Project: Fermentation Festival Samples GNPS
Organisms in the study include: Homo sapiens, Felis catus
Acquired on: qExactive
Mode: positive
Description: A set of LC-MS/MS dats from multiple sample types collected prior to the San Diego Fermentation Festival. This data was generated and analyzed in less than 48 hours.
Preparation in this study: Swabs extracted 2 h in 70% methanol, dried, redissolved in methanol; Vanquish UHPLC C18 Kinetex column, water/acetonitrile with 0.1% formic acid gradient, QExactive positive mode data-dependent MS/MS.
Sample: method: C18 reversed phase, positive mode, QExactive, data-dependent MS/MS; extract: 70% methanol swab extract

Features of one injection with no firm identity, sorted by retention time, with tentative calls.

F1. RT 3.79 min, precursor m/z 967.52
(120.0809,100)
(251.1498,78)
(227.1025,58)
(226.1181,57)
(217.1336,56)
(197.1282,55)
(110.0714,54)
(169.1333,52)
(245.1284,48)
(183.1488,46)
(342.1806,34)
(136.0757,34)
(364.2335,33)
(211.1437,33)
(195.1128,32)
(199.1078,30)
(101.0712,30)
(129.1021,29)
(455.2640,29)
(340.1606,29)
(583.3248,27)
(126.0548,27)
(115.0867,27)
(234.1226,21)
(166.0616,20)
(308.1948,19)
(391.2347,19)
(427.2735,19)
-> By mass alone: 169.1333 C9H17N2O+, 136.0757 C8H10NO+, 129.1021 C6H13N2O+, 126.0548 C6H8NO2+, 120.0809 C8H10N+, 115.0867 C5H11N2O+, 110.0714 C5H8N3+, 101.0712 C4H9N2O+. Often a marker: 136.0757 (tyrosine immonium), 120.0809 (phenylalanine immonium), 110.0714 (histidine immonium); isomers are possible.

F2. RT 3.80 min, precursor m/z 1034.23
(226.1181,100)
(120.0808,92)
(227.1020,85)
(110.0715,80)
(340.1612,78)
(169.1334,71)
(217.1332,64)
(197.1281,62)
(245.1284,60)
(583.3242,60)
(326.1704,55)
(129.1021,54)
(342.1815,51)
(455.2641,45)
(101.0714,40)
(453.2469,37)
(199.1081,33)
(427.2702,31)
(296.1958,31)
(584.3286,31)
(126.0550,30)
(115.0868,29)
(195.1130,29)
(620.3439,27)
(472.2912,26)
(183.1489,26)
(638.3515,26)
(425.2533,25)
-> By mass alone: 169.1334 C9H17N2O+, 129.1021 C6H13N2O+, 126.0550 C6H8NO2+, 120.0808 C8H10N+, 115.0868 C5H11N2O+, 101.0714 C4H9N2O+. Often a marker: 120.0808 (phenylalanine immonium); isomers are possible.

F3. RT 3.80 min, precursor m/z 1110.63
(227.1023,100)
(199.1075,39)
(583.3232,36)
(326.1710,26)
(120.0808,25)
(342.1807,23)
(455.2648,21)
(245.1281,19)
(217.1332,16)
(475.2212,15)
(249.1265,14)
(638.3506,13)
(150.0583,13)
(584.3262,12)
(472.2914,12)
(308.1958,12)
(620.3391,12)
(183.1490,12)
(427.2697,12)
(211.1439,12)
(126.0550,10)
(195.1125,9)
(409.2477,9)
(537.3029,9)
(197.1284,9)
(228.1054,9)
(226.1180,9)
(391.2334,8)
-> By mass alone: 126.0550 C6H8NO2+, 120.0808 C8H10N+. Often a marker: 120.0808 (phenylalanine immonium); isomers are possible.

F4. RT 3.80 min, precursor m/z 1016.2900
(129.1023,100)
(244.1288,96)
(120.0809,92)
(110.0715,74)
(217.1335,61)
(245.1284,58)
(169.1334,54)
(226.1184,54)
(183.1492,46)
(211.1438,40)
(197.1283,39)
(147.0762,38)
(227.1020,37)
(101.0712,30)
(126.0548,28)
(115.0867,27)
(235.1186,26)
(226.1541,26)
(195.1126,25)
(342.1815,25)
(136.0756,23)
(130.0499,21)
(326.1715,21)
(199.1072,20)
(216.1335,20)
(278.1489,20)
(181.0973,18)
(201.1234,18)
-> By mass alone: 169.1334 C9H17N2O+, 147.0762 C5H11N2O3+, 136.0756 C8H10NO+, 130.0499 C5H8NO3+, 129.1023 C6H13N2O+, 126.0548 C6H8NO2+, 120.0809 C8H10N+, 115.0867 C5H11N2O+, 101.0712 C4H9N2O+. Often a marker: 136.0756 (tyrosine immonium), 120.0809 (phenylalanine immonium); isomers are possible.

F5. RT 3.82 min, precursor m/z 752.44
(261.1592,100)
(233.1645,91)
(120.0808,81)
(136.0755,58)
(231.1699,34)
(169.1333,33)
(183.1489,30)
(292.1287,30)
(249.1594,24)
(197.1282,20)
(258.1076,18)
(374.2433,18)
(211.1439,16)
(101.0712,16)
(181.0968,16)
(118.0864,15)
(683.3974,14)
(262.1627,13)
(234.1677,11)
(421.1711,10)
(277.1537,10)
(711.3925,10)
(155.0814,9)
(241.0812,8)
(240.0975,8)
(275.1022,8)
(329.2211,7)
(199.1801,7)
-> By mass alone: 155.0814 C7H11N2O2+, 136.0755 C8H10NO+, 120.0808 C8H10N+, 118.0864 C5H12NO2+, 101.0712 C4H9N2O+. Often a marker: 136.0755 (tyrosine immonium), 120.0808 (phenylalanine immonium); isomers are possible.

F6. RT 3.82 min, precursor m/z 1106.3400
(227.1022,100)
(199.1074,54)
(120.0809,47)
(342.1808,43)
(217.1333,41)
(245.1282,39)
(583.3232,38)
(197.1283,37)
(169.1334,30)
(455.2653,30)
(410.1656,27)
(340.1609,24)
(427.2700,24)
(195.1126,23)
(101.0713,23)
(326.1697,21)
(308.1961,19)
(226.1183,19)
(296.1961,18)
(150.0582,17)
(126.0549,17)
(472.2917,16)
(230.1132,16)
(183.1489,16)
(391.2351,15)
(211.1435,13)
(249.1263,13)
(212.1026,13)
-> By mass alone: 169.1334 C9H17N2O+, 126.0549 C6H8NO2+, 120.0809 C8H10N+, 101.0713 C4H9N2O+. Often a marker: 120.0809 (phenylalanine immonium); isomers are possible.

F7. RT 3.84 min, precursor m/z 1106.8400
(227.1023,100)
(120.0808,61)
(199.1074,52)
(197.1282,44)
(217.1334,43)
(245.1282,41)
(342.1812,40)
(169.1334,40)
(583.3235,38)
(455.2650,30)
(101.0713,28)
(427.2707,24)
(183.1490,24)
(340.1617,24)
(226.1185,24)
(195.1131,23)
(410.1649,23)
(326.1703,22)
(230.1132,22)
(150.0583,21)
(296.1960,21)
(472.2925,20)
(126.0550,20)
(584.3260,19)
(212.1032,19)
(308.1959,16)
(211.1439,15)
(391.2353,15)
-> By mass alone: 169.1334 C9H17N2O+, 126.0550 C6H8NO2+, 120.0808 C8H10N+, 101.0713 C4H9N2O+. Often a marker: 120.0808 (phenylalanine immonium); isomers are possible.

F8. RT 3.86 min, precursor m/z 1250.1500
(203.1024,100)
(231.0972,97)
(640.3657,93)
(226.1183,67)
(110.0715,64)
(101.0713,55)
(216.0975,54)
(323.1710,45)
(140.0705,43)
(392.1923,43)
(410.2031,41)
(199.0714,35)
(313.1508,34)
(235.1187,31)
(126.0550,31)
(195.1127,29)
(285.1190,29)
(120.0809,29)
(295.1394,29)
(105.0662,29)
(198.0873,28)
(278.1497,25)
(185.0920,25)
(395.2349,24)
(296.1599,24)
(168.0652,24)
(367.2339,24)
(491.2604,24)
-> By mass alone: 140.0705 C7H10NO2+, 126.0550 C6H8NO2+, 120.0809 C8H10N+, 105.0662 C3H9N2O2+, 101.0713 C4H9N2O+. Often a marker: 120.0809 (phenylalanine immonium); isomers are possible.

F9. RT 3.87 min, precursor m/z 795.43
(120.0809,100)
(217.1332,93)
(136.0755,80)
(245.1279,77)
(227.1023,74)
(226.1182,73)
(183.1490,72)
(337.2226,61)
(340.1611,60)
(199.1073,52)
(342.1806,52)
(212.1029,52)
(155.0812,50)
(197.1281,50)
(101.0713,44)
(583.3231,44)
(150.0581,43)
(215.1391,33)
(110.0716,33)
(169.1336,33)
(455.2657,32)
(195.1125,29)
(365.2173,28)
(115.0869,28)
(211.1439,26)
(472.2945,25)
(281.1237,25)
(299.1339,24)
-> By mass alone: 169.1336 C9H17N2O+, 155.0812 C7H11N2O2+, 136.0755 C8H10NO+, 120.0809 C8H10N+, 115.0869 C5H11N2O+, 101.0713 C4H9N2O+. Often a marker: 136.0755 (tyrosine immonium), 120.0809 (phenylalanine immonium); isomers are possible.

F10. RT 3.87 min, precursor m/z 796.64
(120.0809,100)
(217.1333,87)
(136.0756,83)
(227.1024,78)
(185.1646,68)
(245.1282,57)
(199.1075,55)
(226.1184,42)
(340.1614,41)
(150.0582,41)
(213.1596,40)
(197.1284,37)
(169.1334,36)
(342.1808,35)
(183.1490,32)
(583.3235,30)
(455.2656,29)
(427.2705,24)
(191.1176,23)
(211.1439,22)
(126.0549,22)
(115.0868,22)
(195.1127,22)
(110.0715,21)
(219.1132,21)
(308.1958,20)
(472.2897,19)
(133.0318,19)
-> By mass alone: 169.1334 C9H17N2O+, 136.0756 C8H10NO+, 126.0549 C6H8NO2+, 120.0809 C8H10N+, 115.0868 C5H11N2O+. Often a marker: 136.0756 (tyrosine immonium), 120.0809 (phenylalanine immonium); isomers are possible.

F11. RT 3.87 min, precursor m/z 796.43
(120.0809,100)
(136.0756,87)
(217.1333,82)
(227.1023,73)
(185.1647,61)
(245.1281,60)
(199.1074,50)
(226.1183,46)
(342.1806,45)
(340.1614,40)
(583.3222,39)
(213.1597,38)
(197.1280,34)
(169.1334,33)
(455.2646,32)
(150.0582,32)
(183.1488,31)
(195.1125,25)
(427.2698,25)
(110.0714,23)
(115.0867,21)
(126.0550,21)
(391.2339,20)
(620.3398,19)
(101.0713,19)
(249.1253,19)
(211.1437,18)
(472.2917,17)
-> By mass alone: 169.1334 C9H17N2O+, 136.0756 C8H10NO+, 126.0550 C6H8NO2+, 120.0809 C8H10N+, 115.0867 C5H11N2O+, 110.0714 C5H8N3+, 101.0713 C4H9N2O+. Often a marker: 136.0756 (tyrosine immonium), 120.0809 (phenylalanine immonium), 110.0714 (histidine immonium); isomers are possible.

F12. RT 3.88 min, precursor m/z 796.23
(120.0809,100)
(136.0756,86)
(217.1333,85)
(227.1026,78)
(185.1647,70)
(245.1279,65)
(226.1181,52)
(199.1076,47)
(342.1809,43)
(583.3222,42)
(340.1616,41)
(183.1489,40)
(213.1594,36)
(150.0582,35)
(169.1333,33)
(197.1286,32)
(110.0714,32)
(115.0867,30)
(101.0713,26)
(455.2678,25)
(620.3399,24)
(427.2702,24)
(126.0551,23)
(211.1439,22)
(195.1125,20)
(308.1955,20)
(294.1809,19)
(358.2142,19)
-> By mass alone: 169.1333 C9H17N2O+, 136.0756 C8H10NO+, 126.0551 C6H8NO2+, 120.0809 C8H10N+, 115.0867 C5H11N2O+, 110.0714 C5H8N3+, 101.0713 C4H9N2O+. Often a marker: 136.0756 (tyrosine immonium), 120.0809 (phenylalanine immonium), 110.0714 (histidine immonium); isomers are possible.

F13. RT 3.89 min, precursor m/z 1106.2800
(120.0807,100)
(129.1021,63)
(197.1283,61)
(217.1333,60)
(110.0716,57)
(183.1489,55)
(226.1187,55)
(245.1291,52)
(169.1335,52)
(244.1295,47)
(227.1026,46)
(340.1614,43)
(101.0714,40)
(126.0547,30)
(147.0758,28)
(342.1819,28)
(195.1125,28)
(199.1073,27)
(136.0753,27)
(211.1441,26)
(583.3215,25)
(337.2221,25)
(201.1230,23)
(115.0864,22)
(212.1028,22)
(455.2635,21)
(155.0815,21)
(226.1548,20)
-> By mass alone: 169.1335 C9H17N2O+, 155.0815 C7H11N2O2+, 147.0758 C5H11N2O3+, 129.1021 C6H13N2O+, 126.0547 C6H8NO2+, 120.0807 C8H10N+, 115.0864 C5H11N2O+, 101.0714 C4H9N2O+. Often a marker: 120.0807 (phenylalanine immonium); isomers are possible.

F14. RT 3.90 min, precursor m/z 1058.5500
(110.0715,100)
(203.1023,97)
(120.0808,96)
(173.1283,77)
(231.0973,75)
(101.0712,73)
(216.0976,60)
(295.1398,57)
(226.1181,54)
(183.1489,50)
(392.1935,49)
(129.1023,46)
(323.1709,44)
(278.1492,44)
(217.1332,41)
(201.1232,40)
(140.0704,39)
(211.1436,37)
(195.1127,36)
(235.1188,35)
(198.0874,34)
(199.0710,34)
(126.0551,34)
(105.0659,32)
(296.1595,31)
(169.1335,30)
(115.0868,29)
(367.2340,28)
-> By mass alone: 173.1283 C8H17N2O2+, 169.1335 C9H17N2O+, 140.0704 C7H10NO2+, 129.1023 C6H13N2O+, 126.0551 C6H8NO2+, 120.0808 C8H10N+, 115.0868 C5H11N2O+, 105.0659 C3H9N2O2+, 101.0712 C4H9N2O+. Often a marker: 120.0808 (phenylalanine immonium); isomers are possible.

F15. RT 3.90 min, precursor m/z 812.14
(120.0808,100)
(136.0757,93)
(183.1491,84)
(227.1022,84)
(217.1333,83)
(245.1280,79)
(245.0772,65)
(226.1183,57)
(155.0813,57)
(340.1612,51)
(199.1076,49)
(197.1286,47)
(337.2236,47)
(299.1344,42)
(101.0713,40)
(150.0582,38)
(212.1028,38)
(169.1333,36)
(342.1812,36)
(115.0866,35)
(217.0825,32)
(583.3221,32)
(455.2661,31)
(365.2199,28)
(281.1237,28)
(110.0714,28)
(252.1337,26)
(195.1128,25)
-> By mass alone: 155.0813 C7H11N2O2+, 136.0757 C8H10NO+, 120.0808 C8H10N+, 115.0866 C5H11N2O+, 110.0714 C5H8N3+, 101.0713 C4H9N2O+. Often a marker: 136.0757 (tyrosine immonium), 120.0808 (phenylalanine immonium), 110.0714 (histidine immonium); isomers are possible.

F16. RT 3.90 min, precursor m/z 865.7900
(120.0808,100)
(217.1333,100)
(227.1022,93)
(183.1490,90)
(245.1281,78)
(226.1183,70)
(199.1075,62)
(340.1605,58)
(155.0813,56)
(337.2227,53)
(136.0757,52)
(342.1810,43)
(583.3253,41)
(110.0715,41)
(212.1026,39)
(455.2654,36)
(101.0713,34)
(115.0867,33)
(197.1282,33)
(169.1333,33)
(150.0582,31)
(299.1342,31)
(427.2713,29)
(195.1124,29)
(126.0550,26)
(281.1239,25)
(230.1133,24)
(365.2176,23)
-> By mass alone: 169.1333 C9H17N2O+, 155.0813 C7H11N2O2+, 136.0757 C8H10NO+, 126.0550 C6H8NO2+, 120.0808 C8H10N+, 115.0867 C5H11N2O+, 101.0713 C4H9N2O+. Often a marker: 136.0757 (tyrosine immonium), 120.0808 (phenylalanine immonium); isomers are possible.

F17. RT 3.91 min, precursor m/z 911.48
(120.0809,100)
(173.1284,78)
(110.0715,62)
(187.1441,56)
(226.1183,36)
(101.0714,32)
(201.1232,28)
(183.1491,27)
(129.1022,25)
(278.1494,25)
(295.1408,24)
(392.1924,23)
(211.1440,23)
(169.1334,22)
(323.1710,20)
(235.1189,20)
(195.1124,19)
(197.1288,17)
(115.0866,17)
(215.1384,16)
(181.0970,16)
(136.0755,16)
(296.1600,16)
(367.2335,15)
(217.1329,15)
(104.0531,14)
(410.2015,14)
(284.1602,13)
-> By mass alone: 173.1284 C8H17N2O2+, 169.1334 C9H17N2O+, 136.0755 C8H10NO+, 129.1022 C6H13N2O+, 120.0809 C8H10N+, 115.0866 C5H11N2O+, 101.0714 C4H9N2O+. Often a marker: 136.0755 (tyrosine immonium), 120.0809 (phenylalanine immonium); isomers are possible.

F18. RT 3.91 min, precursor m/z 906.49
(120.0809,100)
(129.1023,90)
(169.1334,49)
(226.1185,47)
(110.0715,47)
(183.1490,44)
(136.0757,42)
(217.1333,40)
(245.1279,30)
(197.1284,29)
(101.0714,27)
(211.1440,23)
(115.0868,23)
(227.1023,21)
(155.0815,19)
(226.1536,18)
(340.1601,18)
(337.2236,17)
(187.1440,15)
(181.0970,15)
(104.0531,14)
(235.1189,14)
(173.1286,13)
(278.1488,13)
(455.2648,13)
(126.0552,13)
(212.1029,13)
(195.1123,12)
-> By mass alone: 173.1286 C8H17N2O2+, 169.1334 C9H17N2O+, 155.0815 C7H11N2O2+, 136.0757 C8H10NO+, 129.1023 C6H13N2O+, 126.0552 C6H8NO2+, 120.0809 C8H10N+, 115.0868 C5H11N2O+, 101.0714 C4H9N2O+. Often a marker: 136.0757 (tyrosine immonium), 120.0809 (phenylalanine immonium); isomers are possible.

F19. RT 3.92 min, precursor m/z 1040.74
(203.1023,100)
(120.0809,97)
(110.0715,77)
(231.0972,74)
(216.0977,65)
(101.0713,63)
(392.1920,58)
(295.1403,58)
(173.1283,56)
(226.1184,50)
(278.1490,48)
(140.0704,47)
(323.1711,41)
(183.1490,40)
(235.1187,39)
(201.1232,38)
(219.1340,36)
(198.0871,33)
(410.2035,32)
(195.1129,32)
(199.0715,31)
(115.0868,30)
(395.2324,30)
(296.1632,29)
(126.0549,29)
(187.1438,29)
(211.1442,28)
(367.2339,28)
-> By mass alone: 173.1283 C8H17N2O2+, 140.0704 C7H10NO2+, 126.0549 C6H8NO2+, 120.0809 C8H10N+, 115.0868 C5H11N2O+, 101.0713 C4H9N2O+. Often a marker: 120.0809 (phenylalanine immonium); isomers are possible.
